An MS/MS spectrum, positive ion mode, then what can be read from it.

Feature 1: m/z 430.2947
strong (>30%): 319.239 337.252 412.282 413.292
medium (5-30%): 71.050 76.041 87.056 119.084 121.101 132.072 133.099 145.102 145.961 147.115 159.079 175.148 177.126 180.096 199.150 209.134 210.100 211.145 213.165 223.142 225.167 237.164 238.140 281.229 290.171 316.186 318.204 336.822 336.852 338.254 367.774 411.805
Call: Precursor loses H2O to 412.282. Low-mass fragments fit 121.101 C9H13+, 87.056 C3H7N2O+, 71.050 C4H7O+.

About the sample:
Species: Homo sapiens
Instrument: 6545 Q-TOF LC/MS
Title: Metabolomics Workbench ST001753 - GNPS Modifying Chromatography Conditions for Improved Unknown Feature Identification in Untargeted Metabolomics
Tags: GNPS
